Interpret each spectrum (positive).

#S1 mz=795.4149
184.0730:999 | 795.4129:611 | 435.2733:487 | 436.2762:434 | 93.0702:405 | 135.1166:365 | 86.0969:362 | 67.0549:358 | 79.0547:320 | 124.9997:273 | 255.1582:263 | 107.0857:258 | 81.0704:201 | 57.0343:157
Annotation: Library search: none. No formula scored well. Small ions: 135.1166 C10H15+, 107.0857 C8H11+, 93.0702 C7H9+, 86.0969 C5H12N+, 81.0704 C6H9+, 79.0547 C6H7+, 67.0549 C5H7+. CE 27.5.

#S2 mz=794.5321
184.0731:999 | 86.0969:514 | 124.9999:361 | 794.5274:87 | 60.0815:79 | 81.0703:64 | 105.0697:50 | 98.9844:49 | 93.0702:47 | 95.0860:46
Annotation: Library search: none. No formula scored well. Small ions: 86.0969 C5H12N+, 81.0703 C6H9+, 60.0815 C3H10N+. CE 27.5.

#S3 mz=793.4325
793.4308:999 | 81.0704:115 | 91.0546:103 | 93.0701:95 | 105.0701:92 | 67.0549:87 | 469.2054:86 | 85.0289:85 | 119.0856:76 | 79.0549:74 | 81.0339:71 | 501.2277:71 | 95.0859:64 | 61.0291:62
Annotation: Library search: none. No formula scored well. Small ions: 119.0856 C9H11+, 105.0701 C8H9+, 95.0859 C7H11+, 93.0701 C7H9+, 91.0546 C7H7+, 85.0289 C4H5O2+, 81.0704 C6H9+, 81.0339 C5H5O+, 79.0549 C6H7+, 67.0549 C5H7+, 61.0291 C2H5O2+. Possible markers: 91.0546 (benzyl or tropylium). CE 27.5.

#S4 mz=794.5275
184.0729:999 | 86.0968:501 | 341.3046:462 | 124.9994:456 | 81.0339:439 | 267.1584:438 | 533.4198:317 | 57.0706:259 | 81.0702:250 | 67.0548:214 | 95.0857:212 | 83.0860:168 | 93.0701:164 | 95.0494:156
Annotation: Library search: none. No formula scored well. Small ions: 95.0857 C7H11+, 95.0494 C6H7O+, 93.0701 C7H9+, 86.0968 C5H12N+, 83.0860 C6H11+, 81.0702 C6H9+, 81.0339 C5H5O+, 67.0548 C5H7+, 57.0706 C4H9+. CE 27.5.

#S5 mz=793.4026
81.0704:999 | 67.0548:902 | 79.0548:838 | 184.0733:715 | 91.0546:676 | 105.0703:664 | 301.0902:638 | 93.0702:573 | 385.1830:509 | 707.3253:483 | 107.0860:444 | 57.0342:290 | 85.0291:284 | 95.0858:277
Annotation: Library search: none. No formula scored well. Small ions: 107.0860 C8H11+, 105.0703 C8H9+, 95.0858 C7H11+, 93.0702 C7H9+, 91.0546 C7H7+, 85.0291 C4H5O2+, 81.0704 C6H9+, 79.0548 C6H7+, 67.0548 C5H7+, 57.0342 C3H5O+. Possible markers: 91.0546 (benzyl or tropylium). CE 27.5.

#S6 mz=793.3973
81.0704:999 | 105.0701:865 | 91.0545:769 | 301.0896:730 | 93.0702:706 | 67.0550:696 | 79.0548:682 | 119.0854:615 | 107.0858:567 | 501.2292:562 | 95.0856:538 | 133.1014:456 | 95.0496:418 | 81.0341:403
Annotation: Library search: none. No formula scored well. Small ions: 133.1014 C10H13+, 119.0854 C9H11+, 107.0858 C8H11+, 105.0701 C8H9+, 95.0856 C7H11+, 95.0496 C6H7O+, 93.0702 C7H9+, 91.0545 C7H7+, 81.0704 C6H9+, 81.0341 C5H5O+, 79.0548 C6H7+, 67.0550 C5H7+. Possible markers: 91.0545 (benzyl or tropylium). CE 27.5.

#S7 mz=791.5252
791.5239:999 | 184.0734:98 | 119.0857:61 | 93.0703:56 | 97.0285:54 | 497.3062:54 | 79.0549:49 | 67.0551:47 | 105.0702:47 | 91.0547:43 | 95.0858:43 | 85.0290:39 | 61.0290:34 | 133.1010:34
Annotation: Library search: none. No formula scored well. Small ions: 133.1010 C10H13+, 119.0857 C9H11+, 105.0702 C8H9+, 97.0285 C5H5O2+, 95.0858 C7H11+, 93.0703 C7H9+, 91.0547 C7H7+, 85.0290 C4H5O2+, 79.0549 C6H7+, 61.0290 C2H5O2+. Possible markers: 91.0547 (benzyl or tropylium). CE 27.5.

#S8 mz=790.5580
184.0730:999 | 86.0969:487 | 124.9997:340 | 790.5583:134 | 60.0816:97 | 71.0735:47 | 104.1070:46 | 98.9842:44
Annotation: Tentatively the lipid PC 34:2;O2 (C42H80NO10P, [M+H]+). CE 27.5.
Peaks:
60.0816 = C3H10N+
86.0969 = C5H12N+
98.9842 = H4O4P+
104.1070 = C5H14NO+
124.9997 = C2H6O4P+
184.0730 = C5H15NO4P+
790.5583 = C42H81NO10P+ (precursor)

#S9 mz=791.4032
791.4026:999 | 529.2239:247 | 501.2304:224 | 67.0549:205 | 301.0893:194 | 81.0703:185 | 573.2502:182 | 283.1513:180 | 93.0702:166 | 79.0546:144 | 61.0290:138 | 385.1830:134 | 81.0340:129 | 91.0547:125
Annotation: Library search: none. No formula scored well. Small ions: 93.0702 C7H9+, 91.0547 C7H7+, 81.0703 C6H9+, 81.0340 C5H5O+, 79.0546 C6H7+, 67.0549 C5H7+, 61.0290 C2H5O2+. Possible markers: 91.0547 (benzyl or tropylium). CE 27.5.

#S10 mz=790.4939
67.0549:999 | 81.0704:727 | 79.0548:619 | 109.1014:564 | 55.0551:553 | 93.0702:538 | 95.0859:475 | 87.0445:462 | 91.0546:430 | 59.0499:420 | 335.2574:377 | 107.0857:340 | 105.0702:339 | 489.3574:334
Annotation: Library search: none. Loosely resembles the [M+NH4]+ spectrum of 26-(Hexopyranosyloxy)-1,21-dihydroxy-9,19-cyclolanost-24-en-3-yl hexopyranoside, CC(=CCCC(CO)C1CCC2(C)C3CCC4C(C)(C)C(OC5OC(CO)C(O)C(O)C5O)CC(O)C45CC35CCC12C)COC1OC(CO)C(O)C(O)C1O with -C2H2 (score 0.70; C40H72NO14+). No formula scored well. Small ions: 109.1014 C8H13+, 107.0857 C8H11+, 105.0702 C8H9+, 95.0859 C7H11+, 93.0702 C7H9+, 91.0546 C7H7+, 87.0445 C4H7O2+, 81.0704 C6H9+, 79.0548 C6H7+, 67.0549 C5H7+, 59.0499 C3H7O+. Possible markers: 91.0546 (benzyl or tropylium). CE 27.5.

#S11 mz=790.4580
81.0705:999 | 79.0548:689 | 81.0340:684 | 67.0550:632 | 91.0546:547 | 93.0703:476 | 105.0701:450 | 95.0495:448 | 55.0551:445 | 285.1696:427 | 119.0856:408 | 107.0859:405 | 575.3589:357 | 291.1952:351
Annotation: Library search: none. No formula scored well. Small ions: 119.0856 C9H11+, 107.0859 C8H11+, 105.0701 C8H9+, 95.0495 C6H7O+, 93.0703 C7H9+, 91.0546 C7H7+, 81.0705 C6H9+, 81.0340 C5H5O+, 79.0548 C6H7+, 67.0550 C5H7+. Possible markers: 91.0546 (benzyl or tropylium). CE 27.5.

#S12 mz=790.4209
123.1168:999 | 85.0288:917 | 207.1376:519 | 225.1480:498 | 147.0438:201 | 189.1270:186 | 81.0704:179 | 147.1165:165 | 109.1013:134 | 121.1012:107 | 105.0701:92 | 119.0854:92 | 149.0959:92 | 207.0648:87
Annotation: C38H64NO16+; most likely C38H60O16 as [M+NH4]+. No structure assigned. CE 27.5.
Peaks:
81.0704 = C6H9+
85.0288 = C4H5O2+
105.0701 = C8H9+
109.1013 = C8H13+
119.0854 = C9H11+
121.1012 = C9H13+
123.1168 = C9H15+
147.0438 = C9H7O2+
147.1165 = C11H15+
149.0959 = C10H13O+
189.1270 = C13H17O+
207.0648 = C11H11O4+
207.1376 = C13H19O2+
225.1480 = C13H21O3+

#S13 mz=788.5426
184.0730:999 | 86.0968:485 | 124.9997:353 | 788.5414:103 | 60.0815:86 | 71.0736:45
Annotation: Likely the lipid PS 36:2 (C42H78NO10P, [M+H]+). CE 27.5.
Peaks:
60.0815 = C3H10N+
86.0968 = C5H12N+
124.9997 = C2H6O4P+
184.0730 = C5H15NO4P+
788.5414 = C42H79NO10P+ (precursor)

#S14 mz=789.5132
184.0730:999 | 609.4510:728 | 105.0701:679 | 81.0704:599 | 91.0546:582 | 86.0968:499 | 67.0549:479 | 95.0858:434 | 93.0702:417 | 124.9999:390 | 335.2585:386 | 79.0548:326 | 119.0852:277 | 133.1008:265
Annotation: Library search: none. No formula scored well. Mass differences fit C6H12O6 to 609.4510. Small ions: 133.1008 C10H13+, 119.0852 C9H11+, 105.0701 C8H9+, 95.0858 C7H11+, 93.0702 C7H9+, 91.0546 C7H7+, 86.0968 C5H12N+, 81.0704 C6H9+, 79.0548 C6H7+, 67.0549 C5H7+. Possible markers: 91.0546 (benzyl or tropylium). CE 27.5.

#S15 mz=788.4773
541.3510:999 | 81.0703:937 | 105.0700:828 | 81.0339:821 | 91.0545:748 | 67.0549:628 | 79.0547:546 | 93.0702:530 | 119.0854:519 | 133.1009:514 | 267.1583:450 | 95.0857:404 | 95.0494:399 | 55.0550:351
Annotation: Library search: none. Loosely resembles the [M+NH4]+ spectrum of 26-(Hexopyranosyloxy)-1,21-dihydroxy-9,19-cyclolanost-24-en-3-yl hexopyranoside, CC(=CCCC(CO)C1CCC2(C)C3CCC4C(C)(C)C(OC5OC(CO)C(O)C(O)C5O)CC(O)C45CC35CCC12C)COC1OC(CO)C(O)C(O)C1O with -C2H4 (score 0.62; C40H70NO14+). No formula scored well. Small ions: 133.1009 C10H13+, 119.0854 C9H11+, 105.0700 C8H9+, 95.0857 C7H11+, 95.0494 C6H7O+, 93.0702 C7H9+, 91.0545 C7H7+, 81.0703 C6H9+, 81.0339 C5H5O+, 79.0547 C6H7+, 67.0549 C5H7+, 55.0550 C4H7+. Possible markers: 91.0545 (benzyl or tropylium). CE 27.5.

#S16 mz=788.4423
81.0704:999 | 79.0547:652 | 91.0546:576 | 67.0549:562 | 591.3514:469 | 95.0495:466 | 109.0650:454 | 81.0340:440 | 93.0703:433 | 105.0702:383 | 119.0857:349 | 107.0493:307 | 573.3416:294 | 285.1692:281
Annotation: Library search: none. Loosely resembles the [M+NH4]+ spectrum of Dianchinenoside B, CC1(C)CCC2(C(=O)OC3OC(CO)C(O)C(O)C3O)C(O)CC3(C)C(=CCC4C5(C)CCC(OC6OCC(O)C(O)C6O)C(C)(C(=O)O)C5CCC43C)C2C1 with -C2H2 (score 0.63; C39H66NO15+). No formula scored well. Small ions: 119.0857 C9H11+, 109.0650 C7H9O+, 107.0493 C7H7O+, 105.0702 C8H9+, 95.0495 C6H7O+, 93.0703 C7H9+, 91.0546 C7H7+, 81.0704 C6H9+, 81.0340 C5H5O+, 79.0547 C6H7+, 67.0549 C5H7+. Possible markers: 91.0546 (benzyl or tropylium). CE 27.5.

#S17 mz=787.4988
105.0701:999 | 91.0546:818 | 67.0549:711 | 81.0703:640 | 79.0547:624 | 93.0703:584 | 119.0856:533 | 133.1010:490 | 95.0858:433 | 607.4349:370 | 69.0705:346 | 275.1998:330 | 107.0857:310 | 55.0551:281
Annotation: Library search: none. No formula scored well. Mass differences fit C6H12O6 to 607.4349. Small ions: 133.1010 C10H13+, 119.0856 C9H11+, 107.0857 C8H11+, 105.0701 C8H9+, 95.0858 C7H11+, 93.0703 C7H9+, 91.0546 C7H7+, 81.0703 C6H9+, 79.0547 C6H7+, 69.0705 C5H9+, 67.0549 C5H7+. Possible markers: 91.0546 (benzyl or tropylium). CE 27.5.

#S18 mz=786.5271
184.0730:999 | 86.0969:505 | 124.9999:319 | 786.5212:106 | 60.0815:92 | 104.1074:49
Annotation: Likely the lipid PC 34:4;O2 (C42H76NO10P, [M+H]+). CE 27.5.
Peaks:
60.0815 = C3H10N+
86.0969 = C5H12N+
104.1074 = C5H14NO+
124.9999 = C2H6O4P+
184.0730 = C5H15NO4P+
786.5212 = C42H77NO10P+ (precursor)

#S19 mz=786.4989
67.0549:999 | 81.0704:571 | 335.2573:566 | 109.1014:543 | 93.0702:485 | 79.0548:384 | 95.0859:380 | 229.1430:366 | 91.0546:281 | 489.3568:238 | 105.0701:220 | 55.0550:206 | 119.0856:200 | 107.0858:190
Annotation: Ion formula probably C41H72NO13+. CE 27.5.
Peaks:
55.0550 = C4H7+
67.0549 = C5H7+
79.0548 = C6H7+
81.0704 = C6H9+
91.0546 = C7H7+
93.0702 = C7H9+
95.0859 = C7H11+
105.0701 = C8H9+
107.0858 = C8H11+
109.1014 = C8H13+
119.0856 = C9H11+
229.1430 = C12H21O4+
335.2573 = C21H35O3+
489.3568 = C30H49O5+

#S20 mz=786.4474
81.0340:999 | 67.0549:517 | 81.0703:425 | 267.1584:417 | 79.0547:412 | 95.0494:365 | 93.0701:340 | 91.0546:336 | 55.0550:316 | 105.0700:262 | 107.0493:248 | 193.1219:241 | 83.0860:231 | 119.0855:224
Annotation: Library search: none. No formula scored well. Small ions: 119.0855 C9H11+, 107.0493 C7H7O+, 105.0700 C8H9+, 95.0494 C6H7O+, 93.0701 C7H9+, 91.0546 C7H7+, 83.0860 C6H11+, 81.0703 C6H9+, 81.0340 C5H5O+, 79.0547 C6H7+, 67.0549 C5H7+, 55.0550 C4H7+. Possible markers: 91.0546 (benzyl or tropylium). CE 27.5.

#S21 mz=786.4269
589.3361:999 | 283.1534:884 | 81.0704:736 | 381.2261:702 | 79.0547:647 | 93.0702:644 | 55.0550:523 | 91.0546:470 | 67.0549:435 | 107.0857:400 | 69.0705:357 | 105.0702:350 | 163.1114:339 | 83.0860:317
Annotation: Tentatively the lipid MGDG 30:7;O5 (C39H60O15, [M+NH4]+). CE 27.5.
Peaks:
55.0550 = C4H7+
67.0549 = C5H7+
69.0705 = C5H9+
79.0547 = C6H7+
81.0704 = C6H9+
83.0860 = C6H11+
91.0546 = C7H7+
93.0702 = C7H9+
105.0702 = C8H9+
107.0857 = C8H11+
163.1114 = C11H15O+
283.1534 = C15H23O5+
381.2261 = C21H33O6+
589.3361 = C33H49O9+

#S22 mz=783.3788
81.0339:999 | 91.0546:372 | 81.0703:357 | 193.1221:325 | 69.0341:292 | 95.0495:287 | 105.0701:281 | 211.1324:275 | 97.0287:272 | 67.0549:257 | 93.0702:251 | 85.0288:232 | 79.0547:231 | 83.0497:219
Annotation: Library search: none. No formula scored well. Small ions: 105.0701 C8H9+, 97.0287 C5H5O2+, 95.0495 C6H7O+, 93.0702 C7H9+, 91.0546 C7H7+, 85.0288 C4H5O2+, 83.0497 C5H7O+, 81.0703 C6H9+, 81.0339 C5H5O+, 79.0547 C6H7+, 69.0341 C4H5O+, 67.0549 C5H7+. Possible markers: 91.0546 (benzyl or tropylium). CE 27.5.

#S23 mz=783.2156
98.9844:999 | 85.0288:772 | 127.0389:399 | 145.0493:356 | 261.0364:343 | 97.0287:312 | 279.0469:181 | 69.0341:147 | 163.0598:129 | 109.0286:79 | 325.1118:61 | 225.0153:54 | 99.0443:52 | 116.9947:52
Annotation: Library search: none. No formula scored well. Small ions: 127.0389 C6H7O3+, 109.0286 C6H5O2+, 99.0443 C5H7O2+, 97.0287 C5H5O2+, 85.0288 C4H5O2+, 69.0341 C4H5O+. CE 27.5.

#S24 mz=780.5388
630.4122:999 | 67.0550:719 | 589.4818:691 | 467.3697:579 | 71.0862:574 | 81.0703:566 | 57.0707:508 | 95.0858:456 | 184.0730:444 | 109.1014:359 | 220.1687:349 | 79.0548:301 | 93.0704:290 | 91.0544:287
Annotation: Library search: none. No formula scored well. Small ions: 109.1014 C8H13+, 95.0858 C7H11+, 93.0704 C7H9+, 91.0544 C7H7+, 81.0703 C6H9+, 79.0548 C6H7+, 71.0862 C5H11+, 67.0550 C5H7+. Possible markers: 91.0544 (benzyl or tropylium). CE 27.5.

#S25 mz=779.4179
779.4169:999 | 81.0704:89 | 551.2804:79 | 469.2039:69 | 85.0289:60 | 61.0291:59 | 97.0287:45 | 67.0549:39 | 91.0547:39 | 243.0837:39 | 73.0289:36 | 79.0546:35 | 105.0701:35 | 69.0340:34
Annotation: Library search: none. No formula scored well. Small ions: 105.0701 C8H9+, 97.0287 C5H5O2+, 91.0547 C7H7+, 85.0289 C4H5O2+, 81.0704 C6H9+, 79.0546 C6H7+, 73.0289 C3H5O2+, 69.0340 C4H5O+, 67.0549 C5H7+, 61.0291 C2H5O2+. Possible markers: 91.0547 (benzyl or tropylium). CE 27.5.

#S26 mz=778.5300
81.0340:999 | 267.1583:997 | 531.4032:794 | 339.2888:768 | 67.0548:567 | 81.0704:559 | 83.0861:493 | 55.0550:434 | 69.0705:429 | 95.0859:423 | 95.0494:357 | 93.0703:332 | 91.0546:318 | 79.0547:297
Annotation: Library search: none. No formula scored well. Small ions: 95.0859 C7H11+, 95.0494 C6H7O+, 93.0703 C7H9+, 91.0546 C7H7+, 83.0861 C6H11+, 81.0704 C6H9+, 81.0340 C5H5O+, 79.0547 C6H7+, 69.0705 C5H9+, 67.0548 C5H7+, 55.0550 C4H7+. Possible markers: 91.0546 (benzyl or tropylium). CE 27.5.

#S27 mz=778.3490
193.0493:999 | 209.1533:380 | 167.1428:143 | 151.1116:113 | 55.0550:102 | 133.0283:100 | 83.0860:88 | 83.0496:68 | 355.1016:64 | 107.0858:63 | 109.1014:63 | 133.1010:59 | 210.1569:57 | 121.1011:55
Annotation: Ion formula probably C35H56NO18+. CE 27.5.
Peaks:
55.0550 = C4H7+
83.0496 = C5H7O+
83.0860 = C6H11+
107.0858 = C8H11+
109.1014 = C8H13+
121.1011 = C9H13+
133.0283 = C8H5O2+
133.1010 = C10H13+
151.1116 = C10H15O+
167.1428 = C11H19O+
193.0493 = C10H9O4+
209.1533 = C13H21O2+
355.1016 = C16H19O9+

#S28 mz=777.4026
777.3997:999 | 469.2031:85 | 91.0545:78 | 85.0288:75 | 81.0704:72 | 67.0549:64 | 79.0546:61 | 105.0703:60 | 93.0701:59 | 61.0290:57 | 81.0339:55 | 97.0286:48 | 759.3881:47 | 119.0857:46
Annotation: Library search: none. No formula scored well. Small ions: 119.0857 C9H11+, 105.0703 C8H9+, 97.0286 C5H5O2+, 93.0701 C7H9+, 91.0545 C7H7+, 85.0288 C4H5O2+, 81.0704 C6H9+, 81.0339 C5H5O+, 79.0546 C6H7+, 67.0549 C5H7+, 61.0290 C2H5O2+. Possible markers: 91.0545 (benzyl or tropylium). CE 27.5.

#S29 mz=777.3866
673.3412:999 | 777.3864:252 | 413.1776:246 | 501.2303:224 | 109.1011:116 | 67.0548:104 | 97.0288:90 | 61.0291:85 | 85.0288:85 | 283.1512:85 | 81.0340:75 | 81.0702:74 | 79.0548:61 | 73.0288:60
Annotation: Ion formula probably C35H62NaO17+. CE 27.5.
Peaks:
61.0291 = C2H5O2+
67.0548 = C5H7+
73.0288 = C3H5O2+
79.0548 = C6H7+
81.0340 = C5H5O+
81.0702 = C6H9+
85.0288 = C4H5O2+
97.0288 = C5H5O2+
109.1011 = C8H13+
283.1512 = C13H24NaO5+
413.1776 = C18H30NaO9+
501.2303 = C22H38NaO11+
777.3864 = C35H62NaO17+ (precursor)

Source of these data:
Organism listed for the study: Cercis glabra
Acquired on: Q Exactive
Study: Reference metabolome of Cercis glabra, several tissues, redundant spectra removed
